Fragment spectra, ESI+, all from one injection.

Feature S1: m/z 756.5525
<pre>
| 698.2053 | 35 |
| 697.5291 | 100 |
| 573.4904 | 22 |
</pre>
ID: Ion formula probably C40H80NNaO8P+. This scan alone may not settle the call. Some main peaks are unassigned, so the spectrum may be mixed. It comes off at 20.4 min.

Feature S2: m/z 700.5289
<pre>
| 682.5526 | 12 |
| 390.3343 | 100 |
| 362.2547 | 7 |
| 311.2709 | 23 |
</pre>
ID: The ion is C39H75NO7P+. This scan alone may not settle the call. It comes off at 20.4 min.

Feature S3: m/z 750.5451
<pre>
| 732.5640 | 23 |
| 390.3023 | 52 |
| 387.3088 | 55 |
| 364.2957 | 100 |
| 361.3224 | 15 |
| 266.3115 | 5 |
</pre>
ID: Ion formula probably C43H77NO7P+. This scan alone may not settle the call. It comes off at 20.5 min.

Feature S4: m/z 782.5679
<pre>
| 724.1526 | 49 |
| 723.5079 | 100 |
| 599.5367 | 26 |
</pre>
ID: Ion formula probably C42H82NNaO8P+. Some main peaks are unassigned, so the spectrum may be mixed. It comes off at 20.5 min.

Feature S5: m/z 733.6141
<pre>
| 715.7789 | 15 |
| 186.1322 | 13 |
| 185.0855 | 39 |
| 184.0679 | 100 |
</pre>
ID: Ion formula probably C41H84N2O6P+. What was isolated is the M+2 isotope of that ion. It comes off at 20.6 min.

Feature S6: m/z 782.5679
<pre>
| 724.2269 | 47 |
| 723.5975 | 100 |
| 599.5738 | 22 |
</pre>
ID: Ion formula probably C42H82NNaO8P+. This scan alone may not settle the call. It comes off at 20.7 min.

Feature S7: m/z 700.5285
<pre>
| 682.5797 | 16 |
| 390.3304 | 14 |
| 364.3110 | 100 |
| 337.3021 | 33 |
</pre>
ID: Ion formula probably C39H75NO7P+. This scan alone may not settle the call. Confidence 0.72. It comes off at 20.7 min.

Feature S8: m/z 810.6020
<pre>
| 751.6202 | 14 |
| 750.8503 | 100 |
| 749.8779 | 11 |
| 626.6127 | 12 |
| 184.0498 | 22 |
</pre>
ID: Ion formula probably C46H85NO8P+. Some main peaks are unassigned, so the spectrum may be mixed. It comes off at 20.8 min.

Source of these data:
Source: Homo sapiens
Acquired on: LTQ Orbitrap Velos
Preparation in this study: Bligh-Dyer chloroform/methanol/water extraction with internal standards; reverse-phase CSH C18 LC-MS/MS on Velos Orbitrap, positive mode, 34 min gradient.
Strain: HEK293T
Time: 48 h
Material: cells
Dataset: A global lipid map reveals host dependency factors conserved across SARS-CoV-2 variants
